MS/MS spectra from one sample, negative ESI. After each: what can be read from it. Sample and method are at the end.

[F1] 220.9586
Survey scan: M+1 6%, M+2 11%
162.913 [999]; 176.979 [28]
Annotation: The ion is C8H5Cl2O3-. The selected precursor is its M+2 isotope peak. RT = 49.5 min CE 35.

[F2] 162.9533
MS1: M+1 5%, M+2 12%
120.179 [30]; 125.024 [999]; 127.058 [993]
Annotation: Reads as inorganic or metal-containing ion. A better scan would help confirm this. RT = 49.5 min CE 35.

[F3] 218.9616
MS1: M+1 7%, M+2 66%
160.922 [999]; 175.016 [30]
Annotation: Best ion formula, uncertain: C8H5Cl2O3-. Much of the strong signal is not assigned to this ion. RT = 49.5 min CE 35.

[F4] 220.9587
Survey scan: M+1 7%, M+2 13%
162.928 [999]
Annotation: The ion is C8H5Cl2O3-. The selected precursor is its M+2 isotope peak. RT = 49.5 min CE 35.

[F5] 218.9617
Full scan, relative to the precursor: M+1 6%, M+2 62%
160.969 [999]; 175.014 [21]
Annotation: Best ion formula, uncertain: C8H5Cl2O3-. Much of the strong signal is not assigned to this ion. RT = 49.5 min CE 35.

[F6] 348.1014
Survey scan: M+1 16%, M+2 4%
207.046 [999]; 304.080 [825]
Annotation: [M-H]- of C16H19N3O4S; a weak lead is Ampicillin, CC1(C)SC2C(NC(=O)C(N)c3ccccc3)C(=O)N2C1C(=O)O or something close to it. A better scan would help confirm this. RT = 49.5 min CE 35.
Structure candidates for C16H19N3O4S [M-H]-, most likely first: Ampicillin, CC1(C)SC2C(NC(=O)C(N)c3ccccc3)C(=O)N2C1C(=O)O: 0.56; CC1(C)SC2CN(NC(=O)Cc3ccccc3)C(=O)N2C1C(=O)O: 0.06; Penicillin T, CC1(C)SC2C(NC(=O)Cc3ccc(N)cc3)C(=O)N2C1C(=O)O: 0.06; cephradine, CC1=C(C(=O)O)N2C(=O)C(NC(=O)C(N)C3=CCC=CC3)C2SC1: 0.04; not listed: 0.28

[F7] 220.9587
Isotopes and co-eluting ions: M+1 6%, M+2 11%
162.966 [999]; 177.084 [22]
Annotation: The ion is C8H5Cl2O3-. The selected precursor is its M+2 isotope peak. RT = 49.5 min CE 35.

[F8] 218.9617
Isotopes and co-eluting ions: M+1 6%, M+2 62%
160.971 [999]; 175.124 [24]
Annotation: The ion is C8H5Cl2O3-. A better scan would help confirm this. Much of the strong signal is not assigned to this ion. RT = 49.6 min CE 35.

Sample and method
Listed for the study as a whole: Jatropha curcas, blank sample
Acquired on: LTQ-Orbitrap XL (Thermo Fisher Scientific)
Run details: tissue: fruit; dev stage: stage 3; organism: Jatropha curcas; isolate: KDRI2022_SE15_JC0003
Study: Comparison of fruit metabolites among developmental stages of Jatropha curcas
